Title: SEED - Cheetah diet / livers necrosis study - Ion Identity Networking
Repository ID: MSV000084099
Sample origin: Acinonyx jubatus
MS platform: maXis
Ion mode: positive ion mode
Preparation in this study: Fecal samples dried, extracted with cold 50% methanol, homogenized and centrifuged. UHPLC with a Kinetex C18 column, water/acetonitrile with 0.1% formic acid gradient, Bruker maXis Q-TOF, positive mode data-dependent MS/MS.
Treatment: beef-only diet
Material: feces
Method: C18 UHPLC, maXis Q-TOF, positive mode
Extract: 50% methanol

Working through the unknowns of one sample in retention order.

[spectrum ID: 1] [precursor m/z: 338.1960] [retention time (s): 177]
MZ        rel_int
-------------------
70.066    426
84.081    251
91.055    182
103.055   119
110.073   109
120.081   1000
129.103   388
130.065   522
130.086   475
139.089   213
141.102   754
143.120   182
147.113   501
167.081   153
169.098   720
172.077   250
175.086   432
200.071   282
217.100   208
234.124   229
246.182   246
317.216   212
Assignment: Low-mass fragments fit 147.113 C6H15N2O2+, 141.102 C7H13N2O+, 130.086 C6H12NO2+, 129.103 C6H13N2O+, 120.081 C8H10N+, 103.055 C8H7+, 91.055 C7H7+, 84.081 C5H10N+, 70.066 C4H8N+. Commonly read as 120.081 (phenylalanine immonium), 91.055 (benzyl or tropylium), 84.081 (lysine or pipecolate immonium), though other structures fit.

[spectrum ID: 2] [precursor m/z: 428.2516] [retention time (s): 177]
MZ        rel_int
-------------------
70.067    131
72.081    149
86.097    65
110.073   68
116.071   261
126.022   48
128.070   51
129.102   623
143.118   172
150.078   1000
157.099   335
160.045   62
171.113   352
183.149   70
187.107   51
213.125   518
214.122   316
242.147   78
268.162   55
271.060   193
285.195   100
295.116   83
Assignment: Tentatively CC(C)C(NC(=O)CN)C(=O)NCC(=O)NC(C(=O)N1CCCC1C(=O)O)C(C)C or a related isomer (C19H33N5O6, [M+H]+). (p = 0.57).
Annotated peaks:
- m/z 72.081 C4H10N+
- m/z 86.097 C5H12N+
- m/z 116.071 C5H10NO2+
- m/z 129.102 C6H13N2O+
- m/z 143.118 C7H15N2O+
- m/z 150.078 C6H8N5+
- m/z 171.113 C8H15N2O2+
- m/z 183.149 C10H19N2O+
- m/z 213.125 C10H17N2O3+
- m/z 214.122 C14H16NO+
- m/z 242.147 C6H20N5O5+ (loss of C13H14O)
- m/z 268.162 C8H22N5O5+ (loss of C11H12O)
Possible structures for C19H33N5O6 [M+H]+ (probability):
- CC(C)C(NC(=O)CN)C(=O)NCC(=O)NC(C(=O)N1CCCC1C(=O)O)C(C)C 0.57
- not listed 0.43

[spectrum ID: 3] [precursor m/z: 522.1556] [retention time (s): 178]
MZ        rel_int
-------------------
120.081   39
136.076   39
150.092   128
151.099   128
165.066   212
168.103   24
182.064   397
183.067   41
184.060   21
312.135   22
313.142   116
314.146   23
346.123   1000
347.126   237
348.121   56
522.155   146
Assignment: Ion C23H28N3O9S+, likely [M+H]+ of C23H27N3O9S; structure open. (p = 0.77).
Annotated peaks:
- m/z 150.092 C9H12NO+
- m/z 151.099 C9H13NO+•
- m/z 165.066 C8H9N2O2+
- m/z 182.064 C9H12NOS+
- m/z 346.123 C17H20N3O3S+ (loss of C6H8O6)
- m/z 522.155 C23H28N3O9S+ precursor

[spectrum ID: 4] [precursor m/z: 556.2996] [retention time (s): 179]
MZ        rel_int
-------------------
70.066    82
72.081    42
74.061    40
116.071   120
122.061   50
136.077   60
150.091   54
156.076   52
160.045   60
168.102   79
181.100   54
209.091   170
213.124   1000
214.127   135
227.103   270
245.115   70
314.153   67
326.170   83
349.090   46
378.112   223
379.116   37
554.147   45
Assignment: Ion C25H42N5O9+, likely [M+H]+ of C25H41N5O9; structure open. This scan alone may not settle the call. (p = 0.92).
Annotated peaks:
- m/z 70.066 C4H8N+
- m/z 72.081 C4H10N+
- m/z 116.071 C5H10NO2+
- m/z 136.077 C8H10NO+
- m/z 150.091 C9H12NO+
- m/z 168.102 C9H14NO2+
- m/z 209.091 C8H11N5O2+•
- m/z 213.124 C10H17N2O3+
- m/z 227.103 C10H15N2O4+
Possible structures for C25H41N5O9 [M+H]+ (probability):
- CC(=O)NC(C(=O)NC(C(=O)NC(C(=O)N1CCCC1C(=O)N1CCCC1C(=O)O)C(C)C)C(C)O)C(C)O (in silico) 0.19
- not listed 0.81

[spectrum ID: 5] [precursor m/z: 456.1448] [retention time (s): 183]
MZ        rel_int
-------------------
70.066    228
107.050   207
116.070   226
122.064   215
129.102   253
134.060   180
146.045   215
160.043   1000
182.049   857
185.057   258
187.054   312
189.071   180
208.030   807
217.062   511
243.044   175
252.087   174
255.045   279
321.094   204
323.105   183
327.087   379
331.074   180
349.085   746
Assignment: Low-mass fragments fit 129.102 C6H13N2O+.

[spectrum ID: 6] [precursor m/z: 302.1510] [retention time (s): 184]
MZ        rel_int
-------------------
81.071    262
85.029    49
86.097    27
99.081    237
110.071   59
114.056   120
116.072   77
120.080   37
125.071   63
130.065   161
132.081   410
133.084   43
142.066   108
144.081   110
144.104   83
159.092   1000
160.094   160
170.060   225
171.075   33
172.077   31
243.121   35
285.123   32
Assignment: Likely trp-pro, NC(Cc1c[nH]c2ccccc12)C(=O)N1CCCC1C(=O)O or a close isomer (C16H19N3O3, [M+H]+). (p = 0.81).
Annotated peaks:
- m/z 81.071 C6H9+
- m/z 85.029 C4H5O2+
- m/z 99.081 C6H11O+
- m/z 110.071 C5H8N3+ (loss of C11H12O3)
- m/z 114.056 C5H8NO2+ (loss of C11H12N2O)
- m/z 116.072 C5H10NO2+ (loss of C11H10N2O)
- m/z 125.071 C6H9N2O+ (loss of C10H11NO2)
- m/z 130.065 C9H8N+ (loss of C7H12N2O3)
- m/z 132.081 C9H10N+ (loss of C7H10N2O3)
- m/z 142.066 C10H8N+ (loss of C6H12N2O3)
- m/z 144.081 C10H10N+ (loss of C6H10N2O3)
- m/z 159.092 C10H11N2+ (loss of C6H9NO3)
- m/z 170.060 C11H8NO+ (loss of C5H12N2O2)
Possible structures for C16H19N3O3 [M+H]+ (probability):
- trp-pro, NC(Cc1c[nH]c2ccccc12)C(=O)N1CCCC1C(=O)O 0.81
- not listed 0.19

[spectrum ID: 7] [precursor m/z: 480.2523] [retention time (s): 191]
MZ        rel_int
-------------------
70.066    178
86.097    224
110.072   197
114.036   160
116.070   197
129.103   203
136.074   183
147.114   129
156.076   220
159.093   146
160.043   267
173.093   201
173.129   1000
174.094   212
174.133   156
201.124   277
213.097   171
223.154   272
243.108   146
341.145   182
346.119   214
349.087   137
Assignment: Low-mass fragments fit 173.129 C8H17N2O2+, 173.093 C7H13N2O3+.

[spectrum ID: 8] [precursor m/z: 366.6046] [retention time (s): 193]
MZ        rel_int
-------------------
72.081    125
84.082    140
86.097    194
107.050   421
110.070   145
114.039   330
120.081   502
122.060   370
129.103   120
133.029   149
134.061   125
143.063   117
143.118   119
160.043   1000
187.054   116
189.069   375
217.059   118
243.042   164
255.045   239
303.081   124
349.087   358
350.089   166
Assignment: Low-mass fragments fit 143.118 C7H15N2O+, 129.103 C6H13N2O+, 120.081 C8H10N+, 107.050 C7H7O+, 86.097 C5H12N+, 72.081 C4H10N+. Commonly read as 120.081 (phenylalanine immonium), 86.097 (leucine or isoleucine immonium), though other structures fit.

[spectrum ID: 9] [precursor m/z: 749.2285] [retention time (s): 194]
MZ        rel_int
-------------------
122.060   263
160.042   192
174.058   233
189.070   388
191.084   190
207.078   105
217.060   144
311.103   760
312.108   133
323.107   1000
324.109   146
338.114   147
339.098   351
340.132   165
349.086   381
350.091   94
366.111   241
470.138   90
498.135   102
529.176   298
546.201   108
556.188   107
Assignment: Ion C32H41N6O11S2+, likely [M+H]+ of C32H40N6O11S2; structure open. (p = 0.89).
Annotated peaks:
- m/z 122.060 C7H8NO+
- m/z 174.058 C7H12NO2S+
Possible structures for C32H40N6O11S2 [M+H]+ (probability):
- CC1(C)SC(C(NC(=O)C(NC(=O)C(NC(=O)C(N)c2ccc(O)cc2)C2NC(C(=O)O)C(C)(C)S2)c2ccc(O)cc2)C(=O)O)NC1C(=O)O 0.35
- CC1(C)SC(CNC(=O)C(NC(=O)C(NC(=O)C(NC(=O)O)c2ccc(O)cc2)C2NC(C(=O)O)C(C)(C)S2)c2ccc(O)cc2)NC1C(=O)O (in silico) 0.06
- CC1(C)SC(CN(C(=O)O)C(=O)C(NC(=O)C(NC(=O)C(N)c2ccc(O)cc2)C2NC(C(=O)O)C(C)(C)S2)c2ccc(O)cc2)NC1C(=O)O (in silico) 0.03
- not listed 0.56

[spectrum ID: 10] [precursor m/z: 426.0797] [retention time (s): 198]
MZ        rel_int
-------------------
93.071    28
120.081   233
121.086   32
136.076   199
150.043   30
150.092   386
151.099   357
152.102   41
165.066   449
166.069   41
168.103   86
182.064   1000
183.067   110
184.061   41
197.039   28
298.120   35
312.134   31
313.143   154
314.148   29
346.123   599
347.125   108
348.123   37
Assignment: Ion C17H20N3O6S2+, likely [M+H]+ of C17H19N3O6S2; structure open. (p = 0.75).
Annotated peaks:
- m/z 120.081 C8H10N+
- m/z 136.076 C8H10NO+
- m/z 150.092 C9H12NO+
- m/z 151.099 C9H13NO+•
- m/z 165.066 C8H9N2O2+
- m/z 168.103 C9H14NO2+
- m/z 182.064 C9H12NOS+
- m/z 184.061 C8H10NO4+
- m/z 313.143 C17H19N3O3+•
- m/z 346.123 C17H20N3O3S+ (loss of SO3)

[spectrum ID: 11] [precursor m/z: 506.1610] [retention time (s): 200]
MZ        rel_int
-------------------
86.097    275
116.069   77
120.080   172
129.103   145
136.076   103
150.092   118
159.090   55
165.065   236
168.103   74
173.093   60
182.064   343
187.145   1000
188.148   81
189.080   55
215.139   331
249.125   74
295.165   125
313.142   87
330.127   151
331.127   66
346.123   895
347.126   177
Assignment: Ion formula probably C23H28N3O8S+. (p = 0.55).
Annotated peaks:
- m/z 86.097 C5H12N+
- m/z 120.080 C8H10N+
- m/z 129.103 C6H13N2O+
- m/z 136.076 C8H10NO+
- m/z 150.092 C9H12NO+
- m/z 168.103 C9H14NO2+
- m/z 173.093 C7H13N2O3+
- m/z 182.064 C9H12NOS+
- m/z 187.145 C9H19N2O2+
- m/z 215.139 C10H19N2O3+
- m/z 295.165 C15H23N2O4+
- m/z 330.127 C17H20N3O2S+ (loss of C6H8O6)
- m/z 331.127 C21H19N2S+ (loss of C2H9NO8)
- m/z 346.123 C17H20N3O3S+ (loss of C6H8O5)

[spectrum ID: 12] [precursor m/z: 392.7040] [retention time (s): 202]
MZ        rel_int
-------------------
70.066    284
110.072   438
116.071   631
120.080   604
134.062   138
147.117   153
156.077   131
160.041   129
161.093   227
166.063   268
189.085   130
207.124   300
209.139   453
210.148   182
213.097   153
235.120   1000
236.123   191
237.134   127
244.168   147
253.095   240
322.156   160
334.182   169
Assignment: Low-mass fragments fit 156.077 C6H10N3O2+, 147.117 C11H15+, 116.071 C5H10NO2+, 70.066 C4H8N+. Commonly read as 70.066 (proline immonium), though other structures fit.

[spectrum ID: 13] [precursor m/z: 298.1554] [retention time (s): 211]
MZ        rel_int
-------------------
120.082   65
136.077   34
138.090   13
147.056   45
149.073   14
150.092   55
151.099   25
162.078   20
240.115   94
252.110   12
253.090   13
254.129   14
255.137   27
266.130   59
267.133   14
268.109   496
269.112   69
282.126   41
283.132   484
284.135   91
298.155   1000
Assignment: Tentatively COc1ccc2nc(Cc3ncc(C)c(OC)c3C)[nH]c2c1 (C17H19N3O2, [M+H]+). (p = 0.52).
Annotated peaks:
- m/z 120.082 C8H10N+ (loss of C9H10N2O2)
- m/z 136.077 C8H10NO+ (loss of C9H10N2O)
- m/z 147.056 C8H7N2O+ (loss of C9H13NO)
- m/z 150.092 C9H12NO+ (loss of C8H8N2O)
- m/z 240.115 C16H16O2+•
- m/z 266.130 C16H16N3O+ (loss of CH4O)
- m/z 268.109 C15H14N3O2+ (loss of C2H6)
- m/z 283.132 C16H17N3O2+•
- m/z 298.155 C17H20N3O2+ precursor
Possible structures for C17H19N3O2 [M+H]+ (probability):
- COc1ccc2nc(Cc3ncc(C)c(OC)c3C)[nH]c2c1 0.52
- C=C1C(C)=C(OC)C(C)=CN1c1nc2ccc(OC)cc2[nH]1 0.16
- COc1ccc2c(c1)=NC(C)(c1ncc(C)c(OC)c1C)N=2 0.04
- not listed 0.28

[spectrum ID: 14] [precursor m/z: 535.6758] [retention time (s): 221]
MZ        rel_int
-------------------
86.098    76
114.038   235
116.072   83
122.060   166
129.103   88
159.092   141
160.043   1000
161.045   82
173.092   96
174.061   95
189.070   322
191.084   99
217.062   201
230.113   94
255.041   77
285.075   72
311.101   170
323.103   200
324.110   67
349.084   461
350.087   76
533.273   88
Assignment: Low-mass fragments fit 159.092 C10H11N2+, 122.060 C7H8NO+.

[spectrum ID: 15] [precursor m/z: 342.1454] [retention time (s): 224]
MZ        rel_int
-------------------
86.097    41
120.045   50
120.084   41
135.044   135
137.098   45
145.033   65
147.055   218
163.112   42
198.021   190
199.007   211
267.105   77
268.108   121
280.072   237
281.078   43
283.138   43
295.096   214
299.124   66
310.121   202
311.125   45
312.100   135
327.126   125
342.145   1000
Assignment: Ion formula probably C18H20N3O4+.

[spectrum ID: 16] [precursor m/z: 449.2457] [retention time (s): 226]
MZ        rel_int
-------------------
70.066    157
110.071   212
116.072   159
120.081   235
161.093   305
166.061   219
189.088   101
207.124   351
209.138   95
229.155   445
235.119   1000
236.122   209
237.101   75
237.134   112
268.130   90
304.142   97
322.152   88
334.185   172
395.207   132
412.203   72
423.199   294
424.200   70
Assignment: Reads as magnesium adduct ion (MgC17H37N4O8+). (p = 0.81)

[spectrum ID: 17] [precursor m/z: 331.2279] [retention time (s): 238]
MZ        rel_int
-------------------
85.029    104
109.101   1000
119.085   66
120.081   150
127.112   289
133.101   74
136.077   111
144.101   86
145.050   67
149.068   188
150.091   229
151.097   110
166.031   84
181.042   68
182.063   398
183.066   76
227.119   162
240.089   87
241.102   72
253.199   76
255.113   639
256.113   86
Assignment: Low-mass fragments fit 133.101 C10H13+, 120.081 C8H10N+, 119.085 C9H11+, 109.101 C8H13+, 85.029 C4H5O2+. Commonly read as 120.081 (phenylalanine immonium), though other structures fit.

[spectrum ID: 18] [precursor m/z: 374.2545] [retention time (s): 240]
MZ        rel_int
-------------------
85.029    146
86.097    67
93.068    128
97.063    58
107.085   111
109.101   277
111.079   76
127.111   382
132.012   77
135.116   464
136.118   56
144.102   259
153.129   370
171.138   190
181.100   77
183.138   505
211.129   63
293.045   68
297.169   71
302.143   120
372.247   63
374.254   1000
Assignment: Ion C19H36NO6+, likely [M+H]+ of C19H35NO6; structure open. This scan alone may not settle the call. (p = 0.75).
Annotated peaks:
- m/z 85.029 C4H5O2+
- m/z 86.097 C5H12N+
- m/z 107.085 C8H11+
- m/z 109.101 C8H13+
- m/z 135.116 C10H15+
- m/z 144.102 C7H14NO2+
- m/z 171.138 C10H19O2+
- m/z 183.138 C11H19O2+ (loss of C8H17NO4)
- m/z 297.169 C16H25O5+ (loss of C3H11NO)

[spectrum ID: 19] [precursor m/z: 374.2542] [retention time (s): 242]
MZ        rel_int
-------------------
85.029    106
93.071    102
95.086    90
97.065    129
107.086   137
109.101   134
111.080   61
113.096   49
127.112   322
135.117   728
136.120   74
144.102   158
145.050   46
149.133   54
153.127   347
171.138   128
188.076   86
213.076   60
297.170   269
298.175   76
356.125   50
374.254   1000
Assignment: Ion C19H36NO6+, likely [M+H]+ of C19H35NO6; structure open. (p = 0.80).
Annotated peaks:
- m/z 85.029 C4H5O2+
- m/z 95.086 C7H11+
- m/z 97.065 C6H9O+
- m/z 107.086 C8H11+
- m/z 109.101 C8H13+
- m/z 111.080 C7H11O+
- m/z 113.096 C7H13O+
- m/z 127.112 C8H15O+
- m/z 135.117 C10H15+
- m/z 144.102 C7H14NO2+
- m/z 145.050 C6H9O4+
- m/z 149.133 C11H17+
- m/z 153.127 C10H17O+
- m/z 171.138 C10H19O2+
- m/z 297.170 C16H25O5+ (loss of C3H11NO)
- m/z 374.254 C19H36NO6+ precursor
Possible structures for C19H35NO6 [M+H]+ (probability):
- CCCCCC(O)C1CCC(CC(=O)OC(CC(=O)[O-])C[N+](C)(C)C)O1 (in silico) 0.12
- not listed 0.88

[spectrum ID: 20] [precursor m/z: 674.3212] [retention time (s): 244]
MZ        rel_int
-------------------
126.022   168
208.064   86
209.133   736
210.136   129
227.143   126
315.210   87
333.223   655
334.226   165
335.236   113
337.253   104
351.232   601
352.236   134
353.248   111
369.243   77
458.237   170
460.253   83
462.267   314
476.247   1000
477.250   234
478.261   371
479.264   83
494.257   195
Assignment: Ion formula probably C32H52NO12S+. (p = 0.59).
Annotated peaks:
- m/z 126.022 C2H8NO3S+
- m/z 208.064 C7H14NO4S+
- m/z 209.133 C16H17+
- m/z 227.143 C16H19O+
- m/z 333.223 C24H29O+
- m/z 337.253 C24H33O+
- m/z 351.232 C24H31O2+
- m/z 353.248 C24H33O2+
- m/z 369.243 C24H33O3+
- m/z 462.267 C26H40NO4S+
- m/z 476.247 C26H38NO5S+ (loss of C6H14O7)
- m/z 478.261 C29H36NO5+ (loss of C3H16O7S)
- m/z 494.257 C26H40NO6S+ (loss of C6H12O6)
Possible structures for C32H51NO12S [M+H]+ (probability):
- CC(CCC(=O)NCCS(=O)(=O)O)C1CCC2C3C(O)CC4=CC(=O)CCC4(C)C3CC(OC3OC(CO)C(O)C(O)C3O)C12C (in silico) 0.08
- CC(CCC(=O)NCCS(=O)(=O)O)C1CCC2C3C(OC4OC(CO)C(O)C(O)C4O)CC4=CC(=O)CCC4(C)C3CC(O)C12C (in silico) 0.04
- not listed 0.88

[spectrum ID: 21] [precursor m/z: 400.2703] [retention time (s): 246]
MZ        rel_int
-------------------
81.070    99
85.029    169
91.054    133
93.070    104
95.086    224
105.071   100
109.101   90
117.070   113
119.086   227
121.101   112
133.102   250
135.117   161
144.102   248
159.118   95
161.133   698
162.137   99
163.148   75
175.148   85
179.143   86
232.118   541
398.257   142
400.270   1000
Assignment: Tentatively the lipid CAR 14:2;O2 (C21H37NO6, [M+H]+). (p = 0.82).
Annotated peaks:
- m/z 81.070 C6H9+
- m/z 85.029 C4H5O2+
- m/z 91.054 C7H7+
- m/z 93.070 C7H9+
- m/z 95.086 C7H11+
- m/z 105.071 C8H9+
- m/z 109.101 C8H13+
- m/z 117.070 C9H9+
- m/z 119.086 C9H11+
- m/z 121.101 C9H13+
- m/z 133.102 C10H13+
- m/z 135.117 C10H15+
- m/z 144.102 C7H14NO2+
- m/z 159.118 C12H15+
- m/z 161.133 C12H17+
- m/z 163.148 C12H19+
- m/z 175.148 C13H19+
- m/z 179.143 C12H19O+
- m/z 232.118 C10H18NO5+ (loss of C11H20O)
- m/z 400.270 C21H38NO6+ precursor

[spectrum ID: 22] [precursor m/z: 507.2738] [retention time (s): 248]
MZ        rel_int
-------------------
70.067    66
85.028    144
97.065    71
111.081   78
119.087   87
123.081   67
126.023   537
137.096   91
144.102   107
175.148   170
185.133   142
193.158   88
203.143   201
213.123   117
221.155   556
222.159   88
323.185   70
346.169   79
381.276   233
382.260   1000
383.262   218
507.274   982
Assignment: Ion formula probably C23H43N2O8S+. (p = 0.51).
Annotated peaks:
- m/z 85.028 C4H5O2+
- m/z 97.065 C6H9O+
- m/z 111.081 C7H11O+
- m/z 123.081 C8H11O+
- m/z 126.023 C2H8NO3S+
- m/z 137.096 C9H13O+
- m/z 144.102 C7H14NO2+
- m/z 175.148 C13H19+
- m/z 185.133 C14H17+
- m/z 193.158 C13H21O+
- m/z 203.143 C14H19O+
- m/z 213.123 C10H17N2O3+
- m/z 323.185 C18H27O5+ (loss of C5H16N2O3S)
- m/z 346.169 C16H28NO5S+ (loss of C7H15NO3)
- m/z 381.276 C21H37N2O4+ (loss of C2H6O4S)
- m/z 382.260 C21H36NO5+ (loss of C2H7NO3S)
- m/z 507.274 C23H43N2O8S+ precursor
